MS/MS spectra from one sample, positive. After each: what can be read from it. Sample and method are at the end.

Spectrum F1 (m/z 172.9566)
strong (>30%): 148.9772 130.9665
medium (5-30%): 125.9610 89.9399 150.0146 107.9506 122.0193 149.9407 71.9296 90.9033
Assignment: Likely inorganic or metal-containing ion. Observed at 170 s.

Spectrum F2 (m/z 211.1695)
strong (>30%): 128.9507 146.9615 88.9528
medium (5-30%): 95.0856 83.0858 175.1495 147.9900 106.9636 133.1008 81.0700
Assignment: Ion formula probably C13H23O2+. Much of the strong signal is not assigned to this ion. Observed at 283 s.

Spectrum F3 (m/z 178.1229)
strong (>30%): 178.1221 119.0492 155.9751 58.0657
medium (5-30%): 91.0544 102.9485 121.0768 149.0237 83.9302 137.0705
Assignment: C11H16NO+; most likely C11H16NO as [M]+. No structure assigned. Observed at 301 s.
Possible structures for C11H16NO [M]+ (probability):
trimethyl(phenacyl)azanium, C[N+](C)(C)CC(=O)c1ccccc1, p=0.15
(2-formylphenyl)methyl-trimethylazanium, C[N+](C)(C)Cc1ccccc1C=O, p=0.13
(4-formylphenyl)methyl-trimethylazanium, C[N+](C)(C)Cc1ccc(C=O)cc1, p=0.04
not listed, p=0.68
Peaks:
m/z 58.0657 C3H8N+
m/z 91.0544 C7H7+
m/z 119.0492 C8H7O+
m/z 178.1221 precursor

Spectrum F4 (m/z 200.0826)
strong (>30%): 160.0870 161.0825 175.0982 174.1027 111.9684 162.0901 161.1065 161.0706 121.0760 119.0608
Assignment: No formula scored well. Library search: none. Observed at 705 s.

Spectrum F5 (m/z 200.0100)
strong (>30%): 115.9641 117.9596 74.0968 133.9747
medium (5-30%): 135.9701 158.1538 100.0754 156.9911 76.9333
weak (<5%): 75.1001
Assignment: Likely inorganic or metal-containing ion. Observed at 589 s.

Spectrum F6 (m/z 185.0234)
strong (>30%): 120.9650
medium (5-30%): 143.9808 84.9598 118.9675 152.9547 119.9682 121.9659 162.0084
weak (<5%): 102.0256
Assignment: Likely inorganic or metal-containing ion. Observed at 469 s.

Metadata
Source given for the study: C57BL/6N
Mass spectrometer: Q Exactive
Study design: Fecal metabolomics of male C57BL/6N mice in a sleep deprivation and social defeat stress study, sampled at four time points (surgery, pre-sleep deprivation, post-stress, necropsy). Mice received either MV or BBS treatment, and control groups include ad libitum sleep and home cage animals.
Extract: methanol-water (1:1)
Method: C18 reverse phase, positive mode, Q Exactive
Latitude and longitude as deposited: 42.06 N, 87.67 W
Time: post stress
Study: ONR Primary - Stool
Accession: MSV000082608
